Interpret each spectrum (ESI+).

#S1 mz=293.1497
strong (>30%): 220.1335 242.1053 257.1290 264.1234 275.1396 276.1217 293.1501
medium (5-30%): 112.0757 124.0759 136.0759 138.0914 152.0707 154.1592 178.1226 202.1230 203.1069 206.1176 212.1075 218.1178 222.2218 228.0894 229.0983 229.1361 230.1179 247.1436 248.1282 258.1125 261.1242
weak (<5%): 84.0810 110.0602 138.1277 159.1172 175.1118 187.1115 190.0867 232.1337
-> C15H21N2O4+; most likely C15H20N2O4 as [M+H]+. No structure assigned. This scan alone may not settle the call. RT = 4.1 min.
Peaks:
  293.1501 C15H21N2O4+ precursor
  275.1396 C15H19N2O3+ (H2O lost)
  264.1234 C14H18NO4+ (CH3N lost)
  261.1242 C14H17N2O3+ (CH4O lost)
  258.1125 C15H16NO3+ (H2O + NH3 lost)
  257.1290 C15H17N2O2+ (2 H2O lost)
  248.1282 C14H18NO3+ (CH3NO lost)
  247.1436 C14H19N2O2+ (CH2O2 lost)
  242.1053 C14H14N2O2+•
  232.1337 C14H18NO2+ (CH3NO2 lost)
  230.1179 C14H16NO2+ (CH5NO2 lost)
  229.0983 C13H13N2O2+ (C2H8O2 lost)
  228.0894 C13H12N2O2+•
  220.1335 C13H18NO2+ (C2H3NO2 lost)
  218.1178 C13H16NO2+ (C2H5NO2 lost)
  212.1075 C14H14NO+ (CH7NO3 lost)
  206.1176 C12H16NO2+ (C3H5NO2 lost)
  203.1069 C13H15O2+ (C2H6N2O2 lost)
  202.1230 C13H16NO+ (C2H5NO3 lost)
  190.0867 C11H12NO2+
  187.1115 C13H15O+
  178.1226 C11H16NO+
  175.1118 C12H15O+
  159.1172 C12H15+
  152.0707 C8H10NO2+
  138.1277 C9H16N+
  138.0914 C8H12NO+
  136.0759 C8H10NO+
  124.0759 C7H10NO+
  112.0757 C6H10NO+
  110.0602 C6H8NO+
  84.0810 C5H10N+

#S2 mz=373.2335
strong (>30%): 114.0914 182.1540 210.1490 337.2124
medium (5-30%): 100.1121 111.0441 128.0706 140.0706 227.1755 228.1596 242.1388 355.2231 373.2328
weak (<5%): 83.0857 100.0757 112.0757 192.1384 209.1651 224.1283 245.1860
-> [M+H]+ of C18H32N2O6; a weak lead is O=C(O)CCCCC(=O)NCCCCCCNC(=O)CCCCC(=O)O or something close to it. Class: Carboxylic acids and derivatives. RT = 4.4 min.
Ranked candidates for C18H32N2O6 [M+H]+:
  O=C(O)CCCCC(=O)NCCCCCCNC(=O)CCCCC(=O)O, p=0.25
  other, p=0.75
Peaks:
  373.2328 C18H33N2O6+ precursor
  355.2231 C18H31N2O5+ (H2O lost)
  337.2124 C18H29N2O4+ (2 H2O lost)
  245.1860 C12H25N2O3+
  242.1388 C12H20NO4+
  228.1596 C12H22NO3+
  227.1755 C12H23N2O2+
  210.1490 C12H20NO2+
  182.1540 C11H20NO+
  140.0706 C7H10NO2+
  128.0706 C6H10NO2+
  114.0914 C6H12NO+
  111.0441 C6H7O2+
  100.1121 C6H14N+

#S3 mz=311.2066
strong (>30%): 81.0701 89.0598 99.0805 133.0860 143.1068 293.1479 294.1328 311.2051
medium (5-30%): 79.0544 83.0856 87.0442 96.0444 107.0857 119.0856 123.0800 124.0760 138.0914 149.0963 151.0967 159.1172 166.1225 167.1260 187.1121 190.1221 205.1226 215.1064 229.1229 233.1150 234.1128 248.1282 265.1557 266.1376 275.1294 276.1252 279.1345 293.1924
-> C14H31O7+; most likely C14H30O7 as [M+H]+. No structure assigned. This scan alone may not settle the call. RT = 4.1 min.
Peaks:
  311.2051 C14H31O7+ precursor
  159.1172 C12H15+
  151.0967 C6H15O4+
  149.0963 C10H13O+
  143.1068 C8H15O2+
  123.0800 C8H11O+
  119.0856 C9H11+
  107.0857 C8H11+
  99.0805 C6H11O+
  89.0598 C4H9O2+
  87.0442 C4H7O2+
  83.0856 C6H11+
  81.0701 C6H9+
  79.0544 C6H7+

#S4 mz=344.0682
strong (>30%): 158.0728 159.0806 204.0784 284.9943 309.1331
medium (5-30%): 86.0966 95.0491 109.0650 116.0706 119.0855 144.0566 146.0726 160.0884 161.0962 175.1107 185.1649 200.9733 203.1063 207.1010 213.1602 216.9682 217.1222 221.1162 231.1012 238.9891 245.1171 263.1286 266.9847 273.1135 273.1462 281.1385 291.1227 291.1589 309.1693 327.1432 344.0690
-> Probably not a sample metabolite as such: calcium adduct ion, CaC9H22NO8S+. RT = 4.1 min

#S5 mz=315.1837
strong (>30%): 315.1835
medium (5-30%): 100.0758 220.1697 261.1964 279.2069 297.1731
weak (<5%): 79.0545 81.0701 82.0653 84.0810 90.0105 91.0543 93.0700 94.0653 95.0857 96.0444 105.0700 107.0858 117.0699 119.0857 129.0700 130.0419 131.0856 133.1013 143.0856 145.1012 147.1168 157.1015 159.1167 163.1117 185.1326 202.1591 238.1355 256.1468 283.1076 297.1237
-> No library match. Candidate ion formulas, none certain: C16H28ClN2O2+ (92% of fragment height). Mass differences fit H2O to 297.1731, HCl to 279.2069. Small ions: 163.1117 C11H15O+, 159.1167 C12H15+, 157.1015 C12H13+, 147.1168 C11H15+, 143.0856 C11H11+, 131.0856 C10H11+, 129.0700 C10H9+, 119.0857 C9H11+, 117.0699 C9H9+, 107.0858 C8H11+, 105.0700 C8H9+, 100.0758 C5H10NO+, 96.0444 C5H6NO+, 95.0857 C7H11+, 94.0653 C6H8N+, 93.0700 C7H9+, 91.0543 C7H7+, 84.0810 C5H10N+, 82.0653 C5H8N+, 81.0701 C6H9+, 79.0545 C6H7+. Commonly read as 91.0543 (benzyl or tropylium), though other structures fit. RT = 4.0 min

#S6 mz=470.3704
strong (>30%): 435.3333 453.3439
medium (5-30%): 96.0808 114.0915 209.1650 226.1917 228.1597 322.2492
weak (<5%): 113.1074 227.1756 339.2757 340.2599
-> Tentatively O=C1CCCCCNC(=O)CCCCCNC(=O)CCCCCNC(=O)CCCCCN1 (C24H44N4O4, [M+NH4]+). Class: Lactams. RT = 4.2 min.
Ranked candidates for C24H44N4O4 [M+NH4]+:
  O=C1CCCCCNC(=O)CCCCCNC(=O)CCCCCNC(=O)CCCCCN1, p=0.63
  other, p=0.37
Peaks:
  453.3439 C24H45N4O4+ (NH3 lost)
  435.3333 C24H43N4O3+ (H2O + NH3 lost)
  322.2492 C18H32N3O2+
  228.1597 C12H22NO3+
  226.1917 C12H24N3O+
  209.1650 C12H21N2O+
  114.0915 C6H12NO+
  96.0808 C6H10N+

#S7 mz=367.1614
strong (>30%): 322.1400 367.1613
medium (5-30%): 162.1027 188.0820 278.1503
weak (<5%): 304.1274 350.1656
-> Best ion formula, uncertain: C16H23N4O6+. RT = 4.1 min.
Peaks:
  367.1613 C16H23N4O6+ precursor
  322.1400 C15H20N3O5+ (CH3NO lost)
  278.1503 C14H20N3O3+ (C2H3NO3 lost)
  188.0820 C10H10N3O+
  162.1027 C9H12N3+

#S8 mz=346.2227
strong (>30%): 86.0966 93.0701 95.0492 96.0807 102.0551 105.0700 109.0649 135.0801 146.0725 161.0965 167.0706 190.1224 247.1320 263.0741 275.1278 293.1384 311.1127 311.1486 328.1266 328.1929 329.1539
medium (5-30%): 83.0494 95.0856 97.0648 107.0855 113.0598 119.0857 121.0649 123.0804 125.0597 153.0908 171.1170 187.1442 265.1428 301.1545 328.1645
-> C17H32NO6+; most likely C17H31NO6 as [M+H]+. No structure assigned. This scan alone may not settle the call. RT = 4.0 min.
Peaks:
  265.1428 C15H21O4+ (C2H11NO2 lost)
  190.1224 C12H16NO+
  171.1170 C13H15+
  167.0706 C9H11O3+
  161.0965 C11H13O+
  153.0908 C9H13O2+
  146.0725 C10H10O+•
  135.0801 C9H11O+
  125.0597 C7H9O2+
  123.0804 C8H11O+
  121.0649 C8H9O+
  119.0857 C9H11+
  113.0598 C6H9O2+
  109.0649 C7H9O+
  107.0855 C8H11+
  105.0700 C8H9+
  102.0551 C4H8NO2+
  97.0648 C6H9O+
  96.0807 C6H10N+
  95.0856 C7H11+
  95.0492 C6H7O+
  93.0701 C7H9+
  86.0966 C5H12N+
  83.0494 C5H7O+

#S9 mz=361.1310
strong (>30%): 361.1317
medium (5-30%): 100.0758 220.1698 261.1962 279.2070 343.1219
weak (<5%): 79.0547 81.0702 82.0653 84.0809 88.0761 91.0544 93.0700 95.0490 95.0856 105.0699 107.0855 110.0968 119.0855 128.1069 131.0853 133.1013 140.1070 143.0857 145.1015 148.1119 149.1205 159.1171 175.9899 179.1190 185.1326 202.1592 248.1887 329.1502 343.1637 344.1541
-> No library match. No formula scored well. Small ions: 159.1171 C12H15+, 148.1119 C10H14N+, 143.0857 C11H11+, 140.1070 C8H14NO+, 131.0853 C10H11+, 128.1069 C7H14NO+, 119.0855 C9H11+, 110.0968 C7H12N+, 107.0855 C8H11+, 105.0699 C8H9+, 100.0758 C5H10NO+, 95.0856 C7H11+, 95.0490 C6H7O+, 93.0700 C7H9+, 91.0544 C7H7+, 88.0761 C4H10NO+, 84.0809 C5H10N+, 82.0653 C5H8N+, 81.0702 C6H9+, 79.0547 C6H7+. Commonly read as 91.0544 (benzyl or tropylium), though other structures fit. RT = 4.1 min

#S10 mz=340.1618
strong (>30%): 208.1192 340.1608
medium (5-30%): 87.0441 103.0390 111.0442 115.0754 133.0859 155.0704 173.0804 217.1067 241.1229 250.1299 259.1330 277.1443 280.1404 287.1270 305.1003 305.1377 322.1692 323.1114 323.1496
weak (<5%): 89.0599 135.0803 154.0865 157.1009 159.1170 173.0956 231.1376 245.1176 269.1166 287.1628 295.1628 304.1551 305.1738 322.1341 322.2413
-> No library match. No formula scored well. Mass differences fit C2H4O2 to 280.1404, C5H8O4 to 208.1192. Small ions: 159.1170 C12H15+, 157.1009 C12H13+, 155.0704 C8H11O3+, 154.0865 C8H12NO2+, 135.0803 C9H11O+, 115.0754 C6H11O2+, 111.0442 C6H7O2+, 103.0390 C4H7O3+, 89.0599 C4H9O2+, 87.0441 C4H7O2+. RT = 4.0 min

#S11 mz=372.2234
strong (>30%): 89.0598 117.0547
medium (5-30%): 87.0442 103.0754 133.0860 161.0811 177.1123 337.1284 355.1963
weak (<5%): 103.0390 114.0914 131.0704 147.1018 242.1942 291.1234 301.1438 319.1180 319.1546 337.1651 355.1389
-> [M+NH4]+ of C15H30O9, probably COC(=O)COCCOCCOCCOCCOCCOCCO. Class: Carboxylic acids and derivatives. RT = 4.0 min.
Ranked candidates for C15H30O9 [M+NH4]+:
  COC(=O)COCCOCCOCCOCCOCCOCCO, p=0.72
  O=C(O)CCOCCOCCOCCOCCOCCOCCO, p=0.05
  other, p=0.23
Peaks:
  355.1963 C15H31O9+ (NH3 lost)
  177.1123 C8H17O4+
  161.0811 C7H13O4+
  117.0547 C5H9O3+
  103.0754 C5H11O2+
  103.0390 C4H7O3+
  89.0598 C4H9O2+
  87.0442 C4H7O2+

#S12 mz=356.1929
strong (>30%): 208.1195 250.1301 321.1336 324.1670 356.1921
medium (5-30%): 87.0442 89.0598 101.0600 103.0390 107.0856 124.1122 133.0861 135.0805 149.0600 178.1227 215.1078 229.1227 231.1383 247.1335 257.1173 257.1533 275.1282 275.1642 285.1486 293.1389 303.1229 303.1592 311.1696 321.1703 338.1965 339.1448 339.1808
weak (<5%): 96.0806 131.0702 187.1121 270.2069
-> Best ion formula, uncertain: C14H30NO9+. This scan alone may not settle the call. RT = 4.2 min

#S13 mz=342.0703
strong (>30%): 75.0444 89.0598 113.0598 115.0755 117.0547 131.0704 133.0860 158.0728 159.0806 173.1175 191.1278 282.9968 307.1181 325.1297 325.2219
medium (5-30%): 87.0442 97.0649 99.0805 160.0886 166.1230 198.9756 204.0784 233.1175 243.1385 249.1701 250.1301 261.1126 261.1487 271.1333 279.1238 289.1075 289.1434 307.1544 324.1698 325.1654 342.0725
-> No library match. No formula scored well. Mass differences fit C3H9N to 282.9968. Small ions: 131.0704 C6H11O3+, 117.0547 C5H9O3+, 115.0755 C6H11O2+, 113.0598 C6H9O2+, 99.0805 C6H11O+, 97.0649 C6H9O+, 89.0598 C4H9O2+, 87.0442 C4H7O2+, 75.0444 C3H7O2+. Commonly read as 89.0598 (polyethylene glycol unit), though other structures fit. RT = 4.1 min

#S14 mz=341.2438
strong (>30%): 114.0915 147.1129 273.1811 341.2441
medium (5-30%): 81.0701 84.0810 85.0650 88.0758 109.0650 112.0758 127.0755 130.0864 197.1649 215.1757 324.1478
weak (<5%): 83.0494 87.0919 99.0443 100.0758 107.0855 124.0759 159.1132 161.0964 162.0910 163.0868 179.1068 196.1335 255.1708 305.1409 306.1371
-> C18H33N2O4+; most likely C18H32N2O4 as [M+H]+. No structure assigned. RT = 4.0 min.
Peaks:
  341.2441 C18H33N2O4+ precursor
  273.1811 C13H25N2O4+ (C5H8 lost)
  255.1708 C13H23N2O3+ (C5H10O lost)
  215.1757 C11H23N2O2+
  197.1649 C11H21N2O+
  196.1335 C11H18NO2+
  147.1129 C6H15N2O2+
  130.0864 C6H12NO2+
  127.0755 C7H11O2+
  114.0915 C6H12NO+
  112.0758 C6H10NO+
  109.0650 C7H9O+
  100.0758 C5H10NO+
  88.0758 C4H10NO+
  87.0919 C4H11N2+
  85.0650 C5H9O+
  84.0810 C5H10N+
  81.0701 C6H9+

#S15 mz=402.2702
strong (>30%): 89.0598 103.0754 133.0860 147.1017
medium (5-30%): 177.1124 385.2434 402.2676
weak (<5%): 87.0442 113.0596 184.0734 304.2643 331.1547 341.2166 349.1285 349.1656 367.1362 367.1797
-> [M+NH4]+ of C17H36O9, probably COCCOCCOCCOCCOCCOCCOCCOCCO. Class: Organooxygen compounds. RT = 4.1 min.
Ranked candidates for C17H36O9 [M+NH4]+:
  COCCOCCOCCOCCOCCOCCOCCOCCO, p=0.76
  other, p=0.24
Peaks:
  402.2676 C17H40NO9+ precursor
  385.2434 C17H37O9+ (NH3 lost)
  177.1124 C8H17O4+
  147.1017 C7H15O3+
  103.0754 C5H11O2+
  89.0598 C4H9O2+
  87.0442 C4H7O2+

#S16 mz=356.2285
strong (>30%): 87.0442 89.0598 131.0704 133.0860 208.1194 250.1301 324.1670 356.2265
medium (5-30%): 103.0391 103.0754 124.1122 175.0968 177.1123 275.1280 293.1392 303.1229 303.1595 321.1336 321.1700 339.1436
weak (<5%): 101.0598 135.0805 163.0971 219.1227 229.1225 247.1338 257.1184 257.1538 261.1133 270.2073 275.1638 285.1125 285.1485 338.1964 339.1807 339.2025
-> Best ion formula, uncertain: C15H34NO8+. This scan alone may not settle the call. RT = 4.2 min

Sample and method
Source given for the study: Ocean Environmental Samples
MS platform: Q Exactive
Sample: method: Q Exactive
Data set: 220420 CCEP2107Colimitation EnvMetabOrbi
Keywords: Ocean
